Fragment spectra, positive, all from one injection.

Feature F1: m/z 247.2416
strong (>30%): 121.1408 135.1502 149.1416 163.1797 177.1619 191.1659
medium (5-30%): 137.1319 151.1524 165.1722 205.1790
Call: Ion formula C18H31+; adduct and structure open. A better scan would help confirm this. Much of the strong signal is not assigned to this ion. It comes off at 563 s.

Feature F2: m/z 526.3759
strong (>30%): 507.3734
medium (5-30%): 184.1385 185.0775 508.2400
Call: Tentative composition C26H55NO7P+. The selected precursor is its M+2 isotope peak. It comes off at 541 s.

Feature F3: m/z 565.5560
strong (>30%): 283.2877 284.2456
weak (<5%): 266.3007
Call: Tentative composition C36H71N2O2+. The selected precursor is its M+2 isotope peak. It comes off at 564 s.

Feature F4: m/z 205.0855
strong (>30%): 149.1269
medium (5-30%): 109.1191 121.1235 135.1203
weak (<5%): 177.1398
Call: Ion formula C12H13O3+; adduct and structure open. A better scan would help confirm this. Much of the strong signal is not assigned to this ion. It comes off at 578 s.

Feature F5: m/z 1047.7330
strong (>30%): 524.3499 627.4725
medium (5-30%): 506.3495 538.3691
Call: Ion formula C52H109N2O14P2+; adduct and structure open. A better scan would help confirm this. Much of the strong signal is not assigned to this ion. It comes off at 540 s.

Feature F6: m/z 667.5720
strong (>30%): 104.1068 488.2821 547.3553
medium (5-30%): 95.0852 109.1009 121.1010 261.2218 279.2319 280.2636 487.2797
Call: Low-mass fragments fit 121.1010 C9H13+, 109.1009 C8H13+, 104.1068 C5H14NO+, 95.0852 C7H11+. Often a marker: 104.1068 (choline); isomers are possible. Formula: undetermined. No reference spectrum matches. It comes off at 538 s.

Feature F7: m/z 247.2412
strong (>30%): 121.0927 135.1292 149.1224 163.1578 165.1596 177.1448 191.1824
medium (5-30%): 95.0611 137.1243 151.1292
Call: Tentative composition C18H31+. A better scan would help confirm this. Much of the strong signal is not assigned to this ion. It comes off at 573 s.

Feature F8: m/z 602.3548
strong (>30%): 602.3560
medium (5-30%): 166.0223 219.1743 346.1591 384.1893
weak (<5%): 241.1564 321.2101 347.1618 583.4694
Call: [M+Na]+ of C34H49N3O5, probably Cn1c(=O)n(Cc2cc(C(C)(C)C)c(O)c(C(C)(C)C)c2)c(=O)n(Cc2cc(C(C)(C)C)c(O)c(C(C)(C)C)c2)c1=O. Class: Benzene and substituted derivatives. It comes off at 553 s.
Fragment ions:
  602.3560: C34H49N3NaO5+ (precursor)
  384.1893: C19H27N3NaO4+
  241.1564: C15H22NaO+
  219.1743: C15H23O+ (piece *Cc1cc(C(C)(C)C)c(O)c(C(C)(C)C)c1)
  166.0223: C4H5N3NaO3+
Candidates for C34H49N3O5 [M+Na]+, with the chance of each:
  0.76 Cn1c(=O)n(Cc2cc(C(C)(C)C)c(O)c(C(C)(C)C)c2)c(=O)n(Cc2cc(C(C)(C)C)c(O)c(C(C)(C)C)c2)c1=O
  0.24 something else

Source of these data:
Sample origin: Homo sapiens
Study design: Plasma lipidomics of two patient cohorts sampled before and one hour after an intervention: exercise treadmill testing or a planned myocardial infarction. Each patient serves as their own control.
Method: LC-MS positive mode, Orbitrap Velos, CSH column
Material: plasma
Extract: modified Folch chloroform/methanol
Title: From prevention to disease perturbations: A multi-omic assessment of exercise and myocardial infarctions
